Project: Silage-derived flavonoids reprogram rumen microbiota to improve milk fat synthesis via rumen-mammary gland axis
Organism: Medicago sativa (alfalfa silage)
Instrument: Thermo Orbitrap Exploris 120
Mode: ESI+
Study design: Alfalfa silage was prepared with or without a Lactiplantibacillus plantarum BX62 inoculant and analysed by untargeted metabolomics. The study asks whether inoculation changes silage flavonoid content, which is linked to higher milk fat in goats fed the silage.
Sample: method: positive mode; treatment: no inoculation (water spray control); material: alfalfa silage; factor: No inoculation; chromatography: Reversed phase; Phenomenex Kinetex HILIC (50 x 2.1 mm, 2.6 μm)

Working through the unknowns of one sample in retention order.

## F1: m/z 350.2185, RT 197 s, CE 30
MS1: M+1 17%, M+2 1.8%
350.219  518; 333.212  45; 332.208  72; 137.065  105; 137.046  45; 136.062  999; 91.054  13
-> Fragments: 332.208 C17H26N5O2+, 137.046 C5H5N4O+, 136.062 C5H6N5+. Tentative composition C17H28N5O3+.

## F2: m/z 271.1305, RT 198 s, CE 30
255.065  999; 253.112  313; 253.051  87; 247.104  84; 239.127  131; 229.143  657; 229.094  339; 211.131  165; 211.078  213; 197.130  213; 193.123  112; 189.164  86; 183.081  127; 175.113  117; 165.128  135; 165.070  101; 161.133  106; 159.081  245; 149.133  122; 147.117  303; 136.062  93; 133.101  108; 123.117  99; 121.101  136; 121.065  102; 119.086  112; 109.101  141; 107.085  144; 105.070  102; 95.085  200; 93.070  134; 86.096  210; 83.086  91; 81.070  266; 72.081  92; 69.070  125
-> Low-mass fragments fit 147.117 C11H15+, 107.085 C8H11+, 95.085 C7H11+, 86.096 C5H12N+, 81.070 C6H9+. No formula scored well. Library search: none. The spectrum may be mixed.

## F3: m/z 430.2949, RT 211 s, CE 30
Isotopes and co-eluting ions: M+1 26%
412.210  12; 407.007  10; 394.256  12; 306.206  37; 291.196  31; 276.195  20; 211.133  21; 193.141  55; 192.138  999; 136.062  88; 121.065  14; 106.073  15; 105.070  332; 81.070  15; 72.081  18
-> Low-mass fragments fit 136.062 C5H6N5+, 105.070 C8H9+. No formula scored well. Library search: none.

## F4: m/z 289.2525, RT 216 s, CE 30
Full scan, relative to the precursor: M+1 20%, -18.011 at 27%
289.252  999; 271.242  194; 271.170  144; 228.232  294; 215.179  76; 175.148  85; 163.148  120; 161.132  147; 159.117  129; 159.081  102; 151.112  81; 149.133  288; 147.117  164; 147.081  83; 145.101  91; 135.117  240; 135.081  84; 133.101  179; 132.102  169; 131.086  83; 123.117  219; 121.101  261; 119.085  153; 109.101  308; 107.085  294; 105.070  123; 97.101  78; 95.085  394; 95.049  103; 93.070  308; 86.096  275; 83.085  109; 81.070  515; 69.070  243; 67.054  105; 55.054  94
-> Neutral losses: H2O to 271.242. Low-mass fragments fit 109.101 C8H13+, 107.085 C8H11+, 95.085 C7H11+, 93.070 C7H9+, 81.070 C6H9+. No formula scored well. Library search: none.

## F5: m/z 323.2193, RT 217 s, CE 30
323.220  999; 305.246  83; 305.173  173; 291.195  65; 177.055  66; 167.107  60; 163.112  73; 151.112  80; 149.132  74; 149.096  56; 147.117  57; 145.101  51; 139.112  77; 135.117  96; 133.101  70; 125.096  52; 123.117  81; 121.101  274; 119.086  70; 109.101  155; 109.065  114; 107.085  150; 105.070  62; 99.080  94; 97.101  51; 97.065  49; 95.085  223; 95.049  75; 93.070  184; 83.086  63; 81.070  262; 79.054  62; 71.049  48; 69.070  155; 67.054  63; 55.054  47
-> Tentative composition C17H32NaO4+. This spectrum alone may not be enough to confirm it. The spectrum may be mixed.

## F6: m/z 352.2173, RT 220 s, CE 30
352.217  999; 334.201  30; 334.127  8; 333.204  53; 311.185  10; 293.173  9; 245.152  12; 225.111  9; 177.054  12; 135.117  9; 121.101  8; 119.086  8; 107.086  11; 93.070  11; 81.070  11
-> Tentative composition C18H32NaO5+. The selected precursor is its M+1 isotope peak.

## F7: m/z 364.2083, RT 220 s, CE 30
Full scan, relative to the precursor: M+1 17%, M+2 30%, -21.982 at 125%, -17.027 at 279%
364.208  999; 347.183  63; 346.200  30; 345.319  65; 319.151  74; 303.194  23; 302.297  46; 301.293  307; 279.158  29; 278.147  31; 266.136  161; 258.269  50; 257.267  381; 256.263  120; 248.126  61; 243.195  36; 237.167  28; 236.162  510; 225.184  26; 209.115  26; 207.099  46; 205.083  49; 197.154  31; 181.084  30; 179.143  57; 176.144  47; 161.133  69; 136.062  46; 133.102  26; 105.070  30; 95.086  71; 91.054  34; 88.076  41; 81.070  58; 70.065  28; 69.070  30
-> Neutral losses: C2H7N to 319.151. Tentative composition C18H31NNaO5+. Another ion of the same compound would help confirm this.

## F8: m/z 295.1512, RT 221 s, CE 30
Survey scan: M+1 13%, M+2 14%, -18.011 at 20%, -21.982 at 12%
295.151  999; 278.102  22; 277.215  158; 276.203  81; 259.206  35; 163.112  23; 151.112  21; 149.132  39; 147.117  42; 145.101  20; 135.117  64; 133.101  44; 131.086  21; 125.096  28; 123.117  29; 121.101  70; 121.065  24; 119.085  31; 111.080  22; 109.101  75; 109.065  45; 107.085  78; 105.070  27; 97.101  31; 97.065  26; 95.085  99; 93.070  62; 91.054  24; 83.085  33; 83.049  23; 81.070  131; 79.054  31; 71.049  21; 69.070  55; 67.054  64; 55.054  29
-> Assigned ions: 109.101 C8H13+, 107.085 C8H11+, 95.085 C7H11+, 81.070 C6H9+. Tentative composition C14H24NaO5+.

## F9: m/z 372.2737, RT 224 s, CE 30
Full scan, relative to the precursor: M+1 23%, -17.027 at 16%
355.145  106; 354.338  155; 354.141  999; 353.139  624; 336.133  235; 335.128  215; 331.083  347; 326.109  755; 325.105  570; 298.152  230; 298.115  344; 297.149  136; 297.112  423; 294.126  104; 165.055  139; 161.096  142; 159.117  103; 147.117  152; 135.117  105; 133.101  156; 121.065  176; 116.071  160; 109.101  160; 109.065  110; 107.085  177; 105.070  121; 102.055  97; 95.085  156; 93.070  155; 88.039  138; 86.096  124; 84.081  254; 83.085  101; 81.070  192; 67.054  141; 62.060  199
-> Tentative composition C20H38NO5+. This scan alone may not settle the call.

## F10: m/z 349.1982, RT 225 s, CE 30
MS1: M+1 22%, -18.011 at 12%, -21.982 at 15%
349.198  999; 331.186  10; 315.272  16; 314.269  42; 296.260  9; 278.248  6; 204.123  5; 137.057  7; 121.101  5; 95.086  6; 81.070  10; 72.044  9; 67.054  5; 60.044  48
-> Ion formula C18H30NaO5+; adduct and structure open. This scan alone may not settle the call.

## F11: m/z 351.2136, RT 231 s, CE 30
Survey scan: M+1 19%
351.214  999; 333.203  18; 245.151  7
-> Neutral losses: H2O to 333.203. Assigned ions: 333.203 C18H30NaO4+, 245.151 C14H22NaO2+. Tentative composition C18H32NaO5+.

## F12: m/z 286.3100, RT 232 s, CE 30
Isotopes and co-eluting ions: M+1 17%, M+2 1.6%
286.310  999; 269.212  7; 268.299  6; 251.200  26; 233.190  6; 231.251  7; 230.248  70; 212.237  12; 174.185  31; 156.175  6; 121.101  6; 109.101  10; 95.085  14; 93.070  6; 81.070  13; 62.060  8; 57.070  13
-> Neutral losses: C4H8 to 230.248. Peaks explained: 230.248 C14H32NO+, 174.185 C10H24NO+. Ion C18H40NO+, likely [M+H]+ of C18H39NO; structure open.
Ranked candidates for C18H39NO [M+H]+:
2-(dioctylamino)ethanol, CCCCCCCCN(CCO)CCCCCCCC, p=0.10
not listed, p=0.90

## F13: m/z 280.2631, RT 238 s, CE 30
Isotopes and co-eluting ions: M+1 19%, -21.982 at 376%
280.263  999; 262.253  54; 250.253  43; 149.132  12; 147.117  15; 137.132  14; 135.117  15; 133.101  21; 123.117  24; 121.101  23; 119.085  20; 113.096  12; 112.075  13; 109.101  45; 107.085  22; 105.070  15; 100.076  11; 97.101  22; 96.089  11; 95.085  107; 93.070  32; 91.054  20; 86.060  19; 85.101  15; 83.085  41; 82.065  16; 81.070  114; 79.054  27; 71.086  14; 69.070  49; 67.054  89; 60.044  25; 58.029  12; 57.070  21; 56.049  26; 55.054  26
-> Neutral losses: H2O to 262.253, CH2O to 250.253. A weak lead: SPB 18:2;O2, C18H35NO2, [M+H-H2O]+.

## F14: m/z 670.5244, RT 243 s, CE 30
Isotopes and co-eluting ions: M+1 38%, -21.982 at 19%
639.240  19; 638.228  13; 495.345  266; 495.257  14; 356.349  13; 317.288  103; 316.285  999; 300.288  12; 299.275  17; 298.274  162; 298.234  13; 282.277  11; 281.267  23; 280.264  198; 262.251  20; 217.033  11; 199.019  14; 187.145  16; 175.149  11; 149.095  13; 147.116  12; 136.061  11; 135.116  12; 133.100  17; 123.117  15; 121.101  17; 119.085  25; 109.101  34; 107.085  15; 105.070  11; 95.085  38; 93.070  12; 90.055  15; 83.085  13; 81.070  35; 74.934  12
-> Fragment formulas: 316.285 C18H38NO3+, 280.264 C18H34NO+. Tentative composition C38H72NO8+.

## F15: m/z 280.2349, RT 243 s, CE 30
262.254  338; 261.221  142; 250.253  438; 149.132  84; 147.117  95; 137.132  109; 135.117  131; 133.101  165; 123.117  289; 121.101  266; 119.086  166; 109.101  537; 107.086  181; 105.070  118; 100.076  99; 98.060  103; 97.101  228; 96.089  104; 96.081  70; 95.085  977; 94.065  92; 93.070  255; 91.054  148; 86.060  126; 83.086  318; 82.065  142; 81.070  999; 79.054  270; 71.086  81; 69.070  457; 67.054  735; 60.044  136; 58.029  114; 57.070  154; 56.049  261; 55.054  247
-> Ion formula C18H31O2+; adduct and structure open. The selected precursor is its M+1 isotope peak. The spectrum may be mixed.

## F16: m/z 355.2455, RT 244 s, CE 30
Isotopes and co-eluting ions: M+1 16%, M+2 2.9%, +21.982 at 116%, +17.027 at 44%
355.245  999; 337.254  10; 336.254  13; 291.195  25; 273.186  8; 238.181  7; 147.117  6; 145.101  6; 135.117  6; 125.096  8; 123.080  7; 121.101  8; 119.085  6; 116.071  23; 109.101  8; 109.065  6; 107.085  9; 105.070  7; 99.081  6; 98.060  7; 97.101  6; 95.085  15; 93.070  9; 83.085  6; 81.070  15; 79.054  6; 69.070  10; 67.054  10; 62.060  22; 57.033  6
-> Low-mass fragments fit 116.071 C5H10NO2+, 95.085 C7H11+, 81.070 C6H9+, 67.054 C5H7+, 62.060 C2H8NO+. No formula scored well. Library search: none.
